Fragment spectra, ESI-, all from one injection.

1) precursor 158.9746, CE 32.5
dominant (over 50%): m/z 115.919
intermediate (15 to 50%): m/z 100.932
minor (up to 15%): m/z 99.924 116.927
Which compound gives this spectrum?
Reads as inorganic or metal-containing ion. It comes off at 4.7 min.

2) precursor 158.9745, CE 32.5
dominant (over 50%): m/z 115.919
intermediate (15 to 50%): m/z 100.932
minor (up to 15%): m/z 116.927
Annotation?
Reads as inorganic or metal-containing ion. It comes off at 4.0 min.

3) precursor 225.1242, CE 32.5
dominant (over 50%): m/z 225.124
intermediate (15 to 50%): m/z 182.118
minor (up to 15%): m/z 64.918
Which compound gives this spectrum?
Likely formula C11H18N2O3 ([M-H]-, ion C11H17N2O3-). This scan alone may not settle the call. It comes off at 4.8 min.
Ranked candidates for C11H18N2O3 [M-H]-: pentobarbital, CCCC(C)C1(CC)C(=O)NC(=O)NC1=O: 36%; 5-ethyl-5-pentyl-1,3-diazinane-2,4,6-trione, CCCCCC1(CC)C(=O)NC(=O)NC1=O: 5%; 5-ethyl-5-pentan-3-yl-1,3-diazinane-2,4,6-trione, CCC(CC)C1(CC)C(=O)NC(=O)NC1=O: 3%; something else: 56%
Peak assignments: 182.118 = C10H16NO2- (HNCO lost); 225.124 = precursor

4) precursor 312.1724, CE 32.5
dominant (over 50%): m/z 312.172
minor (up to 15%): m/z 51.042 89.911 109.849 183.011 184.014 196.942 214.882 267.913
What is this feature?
Ion formula C17H27O3S-; adduct and structure open. The selected precursor is its M+1 isotope peak. It comes off at 4.2 min.

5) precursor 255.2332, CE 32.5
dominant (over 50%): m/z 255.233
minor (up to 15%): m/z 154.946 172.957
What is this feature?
Ion formula probably C16H31O2-. It comes off at 4.7 min.

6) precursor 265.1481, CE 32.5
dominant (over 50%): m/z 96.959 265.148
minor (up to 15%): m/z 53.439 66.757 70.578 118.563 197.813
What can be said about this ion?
Ion formula C12H25O4S-; adduct and structure open. This scan alone may not settle the call. It comes off at 4.7 min.

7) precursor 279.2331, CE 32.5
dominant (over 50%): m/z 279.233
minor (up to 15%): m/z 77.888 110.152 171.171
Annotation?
Ion formula C18H31O2-; adduct and structure open. It comes off at 4.8 min.

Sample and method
Species: Homo sapiens
Acquired on: Thermo Q Exactive Orbitrap
Preparation in this study: 10 uL whole blood extracted with 90 uL cold methanol, vortexed, centrifuged. Reversed-phase C18 (Kinetex), Q Exactive Orbitrap, positive and negative modes, full MS 125-1500 m/z, top 10 data-dependent MS2.
Study design: Untargeted lipidomics of whole blood from patients with maple syrup urine disease (MSUD), MSUD patients after liver transplantation, and healthy controls. The study asks how blood lipid profiles differ between these groups.
Run details: clinical group: healthy control; material: whole blood; method: reversed-phase C18, negative mode; extract: methanol
Dataset: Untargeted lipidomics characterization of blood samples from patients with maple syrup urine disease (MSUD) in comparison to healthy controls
